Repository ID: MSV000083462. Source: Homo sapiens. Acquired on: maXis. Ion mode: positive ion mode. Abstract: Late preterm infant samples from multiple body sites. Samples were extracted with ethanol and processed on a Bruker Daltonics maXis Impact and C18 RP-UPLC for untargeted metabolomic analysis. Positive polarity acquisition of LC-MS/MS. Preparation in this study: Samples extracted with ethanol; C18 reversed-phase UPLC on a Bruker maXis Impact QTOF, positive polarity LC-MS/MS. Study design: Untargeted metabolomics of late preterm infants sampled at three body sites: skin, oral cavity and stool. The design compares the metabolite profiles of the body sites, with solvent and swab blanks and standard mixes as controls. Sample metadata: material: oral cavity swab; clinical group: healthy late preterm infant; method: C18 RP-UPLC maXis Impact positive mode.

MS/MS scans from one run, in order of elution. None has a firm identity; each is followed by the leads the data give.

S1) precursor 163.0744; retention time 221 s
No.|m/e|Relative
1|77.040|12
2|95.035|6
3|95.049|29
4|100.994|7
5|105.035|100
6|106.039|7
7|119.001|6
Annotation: Ion formula C10H11O2+; adduct and structure open. A better scan would help confirm this. Some main peaks are unassigned, so the spectrum may be mixed.

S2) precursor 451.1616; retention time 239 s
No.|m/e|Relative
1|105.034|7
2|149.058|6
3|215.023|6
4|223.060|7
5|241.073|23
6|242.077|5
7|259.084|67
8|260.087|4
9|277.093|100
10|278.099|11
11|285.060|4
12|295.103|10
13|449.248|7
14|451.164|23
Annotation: Candidate ion formulas, none certain: C23H23N4O6+ (score 0.25, explains 87%).

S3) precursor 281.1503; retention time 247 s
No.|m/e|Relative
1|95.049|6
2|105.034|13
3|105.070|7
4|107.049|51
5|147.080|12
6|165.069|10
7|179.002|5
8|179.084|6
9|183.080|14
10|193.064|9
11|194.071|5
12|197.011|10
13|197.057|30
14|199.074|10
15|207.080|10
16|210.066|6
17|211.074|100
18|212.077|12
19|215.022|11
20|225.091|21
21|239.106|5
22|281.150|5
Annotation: Tentative composition C19H21O2+. A better scan would help confirm this. Estimated probability 0.54.
Fragment ions: 95.049: C6H7O+ | 105.034: C7H5O+ | 105.070: C8H9+ | 107.049: C7H7O+ | 147.080: C10H11O+ | 165.069: C13H9+ | 179.084: C14H11+ | 183.080: C13H11O+ | 193.064: C14H9O+ | 197.057: C13H9O2+ | 199.074: C13H11O2+ | 207.080: C15H11O+ | 211.074: C14H11O2+ | 225.091: C15H13O2+ | 239.106: C16H15O2+ | 281.150: C19H21O2+ precursor
Chance of each structure for C19H20O2 [M+H]+: 4-O-Methylhonokiol, C=CCc1ccc(O)c(-c2ccc(OC)c(CC=C)c2)c1 9% | 4-(4-methoxy-2-prop-2-enylphenyl)-2-prop-2-enylphenol, C=CCc1cc(-c2ccc(OC)cc2CC=C)ccc1O 3% | other 88%

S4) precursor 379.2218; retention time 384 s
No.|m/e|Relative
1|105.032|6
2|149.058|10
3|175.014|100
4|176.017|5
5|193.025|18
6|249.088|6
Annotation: Candidate ion formulas, none certain: C20H31N2O5+ (score 0.29, explains 91%).

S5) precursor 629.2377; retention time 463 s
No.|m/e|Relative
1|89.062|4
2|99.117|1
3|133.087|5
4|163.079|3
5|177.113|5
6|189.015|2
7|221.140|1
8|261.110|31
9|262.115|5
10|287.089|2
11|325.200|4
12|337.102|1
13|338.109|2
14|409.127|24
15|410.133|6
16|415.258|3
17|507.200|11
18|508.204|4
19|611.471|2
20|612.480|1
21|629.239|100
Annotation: [2M+H]+ of C18H18O5; best candidate, uncertain: Diethylene glycol dibenzoate, O=C(OCCOCCOC(=O)c1ccccc1)c1ccccc1. Another ion of the same compound would help confirm this. Estimated probability 0.67.
Fragment ions: 99.117: C7H15+ | 261.110: C15H17O4+ | 287.089: C16H15O5+ | 409.127: C23H21O7+ | 507.200: C29H31O8+ | 629.239: C36H37O10+ precursor
